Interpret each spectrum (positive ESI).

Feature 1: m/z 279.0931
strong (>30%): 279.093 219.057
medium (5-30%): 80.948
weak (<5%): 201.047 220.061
Ion formula probably C18H16OP+. tR 4.7 min.

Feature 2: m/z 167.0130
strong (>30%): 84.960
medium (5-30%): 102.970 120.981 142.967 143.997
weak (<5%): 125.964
Reads as inorganic or metal-containing ion. tR 4.7 min.

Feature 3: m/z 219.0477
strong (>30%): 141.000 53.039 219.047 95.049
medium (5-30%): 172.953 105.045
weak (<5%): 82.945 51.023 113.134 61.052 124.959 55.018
[M+H]+ of C12H10O2S, probably Diphenylsulfone, O=S(=O)(c1ccccc1)c1ccccc1. tR 4.8 min.
Peaks: 51.023 = C4H3+ | 53.039 = C4H5+ | 95.049 = C6H7O+ | 141.000 = C6H5O2S+ from *S(=O)(=O)c1ccccc1 | 219.047 = C12H11O2S+ (precursor)
Chance of each structure for C12H10O2S [M+H]+: Diphenylsulfone, O=S(=O)(c1ccccc1)c1ccccc1, p=87% | none of these, p=13%

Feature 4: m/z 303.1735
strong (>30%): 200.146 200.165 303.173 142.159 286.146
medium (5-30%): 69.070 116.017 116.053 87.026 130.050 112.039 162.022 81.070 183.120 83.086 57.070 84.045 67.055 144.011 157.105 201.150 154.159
[M+H]+ of C14H26N2O3S; probably 2-[(2-octyl-1,3-thiazolidine-4-carbonyl)amino]acetic acid, CCCCCCCCC1NC(C(=O)NCC(=O)O)CS1 or a near isomer. Likely class: Carboxylic acids and derivatives. tR 4.8 min.
Peaks: 57.070 = C4H9+ | 67.055 = C5H7+ | 69.070 = C5H9+ | 81.070 = C6H9+ | 83.086 = C6H11+ | 84.045 = C4H6NO+ | 87.026 = C4H7S+ | 112.039 = C5H6NO2+ | 116.017 = C4H6NOS+ | 116.053 = C5H10NS+ | 130.050 = C5H8NO3+ | 142.159 = C9H20N+ | 144.011 = C5H6NO2S+ | 154.159 = C10H20N+ | 157.105 = C9H17S+ | 162.022 = C5H8NO3S+ | 183.120 = C11H19S+ | 200.146 = C11H22NS+ | 200.165 = C11H22NO2+ | 286.146 = C14H24NO3S+ | 303.173 = C14H27N2O3S+ (precursor)
Chance of each structure for C14H26N2O3S [M+H]+: 2-[(2-octyl-1,3-thiazolidine-4-carbonyl)amino]acetic acid, CCCCCCCCC1NC(C(=O)NCC(=O)O)CS1, p=72% | none of these, p=28%

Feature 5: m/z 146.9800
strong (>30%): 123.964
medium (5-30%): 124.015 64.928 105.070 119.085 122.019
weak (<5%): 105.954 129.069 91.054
Reads as inorganic or metal-containing ion. A better scan would help confirm this. tR 4.8 min.

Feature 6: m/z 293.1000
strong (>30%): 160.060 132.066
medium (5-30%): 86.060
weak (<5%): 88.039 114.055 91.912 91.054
Fragments with one fitting formula: 160.060 C6H10NO4+, 132.066 C5H10NO3+, 86.060 C4H8NO+. tR 4.8 min.

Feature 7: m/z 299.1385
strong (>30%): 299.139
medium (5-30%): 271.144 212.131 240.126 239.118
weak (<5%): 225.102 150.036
Likely formula C17H18N2O3 ([M+H]+, ion C17H19N2O3+). A better scan would help confirm this. tR 4.8 min.
Peaks: 212.131 = C14H16N2+• | 225.102 = C14H13N2O+ | 239.118 = C15H15N2O+ | 240.126 = C15H16N2O+• | 271.144 = C16H19N2O2+ | 299.139 = C17H19N2O3+ (precursor)

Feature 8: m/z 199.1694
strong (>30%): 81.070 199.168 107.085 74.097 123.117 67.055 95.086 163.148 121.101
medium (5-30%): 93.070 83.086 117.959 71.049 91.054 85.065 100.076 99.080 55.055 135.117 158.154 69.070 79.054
Likely formula C12H22O2 ([M+H]+, ion C12H23O2+). tR 4.9 min.
Peaks: 55.055 = C4H7+ | 67.055 = C5H7+ | 69.070 = C5H9+ | 71.049 = C4H7O+ | 79.054 = C6H7+ | 81.070 = C6H9+ | 83.086 = C6H11+ | 85.065 = C5H9O+ | 91.054 = C7H7+ | 93.070 = C7H9+ | 95.086 = C7H11+ | 99.080 = C6H11O+ | 107.085 = C8H11+ | 121.101 = C9H13+ | 123.117 = C9H15+ | 135.117 = C10H15+ | 163.148 = C12H19+ | 199.168 = C12H23O2+ (precursor)

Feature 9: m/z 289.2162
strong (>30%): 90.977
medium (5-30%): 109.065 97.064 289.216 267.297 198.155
Composition C19H29O2+; not identified further. A better scan would help confirm this. Some main peaks are unassigned, so the spectrum may be mixed. tR 4.9 min.

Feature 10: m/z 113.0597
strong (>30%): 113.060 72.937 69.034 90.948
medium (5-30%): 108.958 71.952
Composition C6H9O2+; not identified further. tR 4.9 min.

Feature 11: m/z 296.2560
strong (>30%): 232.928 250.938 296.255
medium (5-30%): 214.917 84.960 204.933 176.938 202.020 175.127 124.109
Reads as inorganic or metal-containing ion. tR 5.0 min.

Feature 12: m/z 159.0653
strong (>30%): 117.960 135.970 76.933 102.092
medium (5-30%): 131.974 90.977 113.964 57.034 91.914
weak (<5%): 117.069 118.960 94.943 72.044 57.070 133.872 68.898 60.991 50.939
Reads as inorganic or metal-containing ion. A better scan would help confirm this. tR 5.0 min.

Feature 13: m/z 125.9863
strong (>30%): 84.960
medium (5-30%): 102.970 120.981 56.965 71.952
Reads as calcium adduct ion (CaC3H4NO2+). tR 5.0 min.

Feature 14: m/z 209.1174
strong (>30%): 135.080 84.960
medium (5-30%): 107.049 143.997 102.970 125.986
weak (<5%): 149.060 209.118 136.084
Composition C12H17O3+; not identified further. A better scan would help confirm this. tR 5.1 min.
Peaks: 107.049 = C7H7O+ | 135.080 = C9H11O+ | 149.060 = C9H9O2+ | 209.118 = C12H17O3+ (precursor)

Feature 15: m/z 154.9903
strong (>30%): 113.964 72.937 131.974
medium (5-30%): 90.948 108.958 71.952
Reads as inorganic or metal-containing ion. tR 5.1 min.

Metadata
Species: Homo sapiens
MS platform: Q Exactive
Study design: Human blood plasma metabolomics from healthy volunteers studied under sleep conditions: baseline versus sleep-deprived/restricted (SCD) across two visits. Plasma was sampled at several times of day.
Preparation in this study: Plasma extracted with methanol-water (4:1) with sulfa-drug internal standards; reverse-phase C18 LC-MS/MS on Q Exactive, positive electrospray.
Run details: method: C18 positive mode Q Exactive; extract: methanol-water (4:1); time: Visit2; material: blood plasma; sampling clock time: 8:05; clinical group: healthy baseline
Project: ONR Primary - Human-Plasma
Keywords: GNPS, metabolomics, sleep, humans
Accession: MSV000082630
